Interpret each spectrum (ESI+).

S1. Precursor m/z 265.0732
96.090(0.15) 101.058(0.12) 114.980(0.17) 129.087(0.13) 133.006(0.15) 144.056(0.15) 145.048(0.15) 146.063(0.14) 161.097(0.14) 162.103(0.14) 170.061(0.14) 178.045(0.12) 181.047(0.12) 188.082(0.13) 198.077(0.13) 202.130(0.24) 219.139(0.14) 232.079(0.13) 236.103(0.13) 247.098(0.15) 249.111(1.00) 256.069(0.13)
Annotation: No annotation. tR 2.7 min.

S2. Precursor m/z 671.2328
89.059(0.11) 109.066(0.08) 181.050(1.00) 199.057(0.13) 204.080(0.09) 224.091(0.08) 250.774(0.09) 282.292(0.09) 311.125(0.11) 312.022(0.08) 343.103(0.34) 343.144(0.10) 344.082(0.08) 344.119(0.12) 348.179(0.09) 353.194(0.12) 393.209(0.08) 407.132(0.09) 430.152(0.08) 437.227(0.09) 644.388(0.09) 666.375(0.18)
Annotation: By mass alone: 89.059 C4H9O2+. tR 3.3 min.

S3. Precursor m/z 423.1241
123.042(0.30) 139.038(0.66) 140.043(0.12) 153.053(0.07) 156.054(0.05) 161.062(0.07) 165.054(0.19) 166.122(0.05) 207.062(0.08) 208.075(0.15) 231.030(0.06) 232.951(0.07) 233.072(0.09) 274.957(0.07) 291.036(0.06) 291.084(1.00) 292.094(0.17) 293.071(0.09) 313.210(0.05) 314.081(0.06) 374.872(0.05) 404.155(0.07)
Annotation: By mass alone: 166.122 C10H16NO+, 139.038 C7H7O3+. tR 0.7 min.

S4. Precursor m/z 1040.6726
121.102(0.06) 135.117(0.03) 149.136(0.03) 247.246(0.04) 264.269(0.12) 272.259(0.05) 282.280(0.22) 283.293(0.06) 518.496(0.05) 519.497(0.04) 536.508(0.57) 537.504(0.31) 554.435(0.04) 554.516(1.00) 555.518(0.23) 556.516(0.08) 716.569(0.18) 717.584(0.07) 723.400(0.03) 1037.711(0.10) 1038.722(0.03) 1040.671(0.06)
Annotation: Best ion formula, uncertain: C52H98NO19+. Some main peaks are unassigned, so the spectrum may be mixed. tR 8.1 min.

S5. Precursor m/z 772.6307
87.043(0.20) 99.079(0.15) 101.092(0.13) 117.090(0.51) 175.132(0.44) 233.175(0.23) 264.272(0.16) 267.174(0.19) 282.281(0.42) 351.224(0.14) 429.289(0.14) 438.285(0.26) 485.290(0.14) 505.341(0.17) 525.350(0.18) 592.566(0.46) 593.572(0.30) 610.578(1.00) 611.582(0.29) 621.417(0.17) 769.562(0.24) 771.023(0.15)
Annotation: Precursor loses C6H12O6 to 592.566. By mass alone: 87.043 C4H7O2+. tR 9.8 min.

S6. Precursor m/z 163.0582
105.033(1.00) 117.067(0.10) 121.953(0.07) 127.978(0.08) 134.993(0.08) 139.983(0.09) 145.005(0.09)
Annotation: Best ion formula, uncertain: C9H8NO2+. What was isolated is the M+1 isotope of that ion. tR 1.0 min.

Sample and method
Organism or sample type: Homo sapiens
Mass spectrometer: maXis
Sample metadata: material: feces
Study: Danone fermentation study
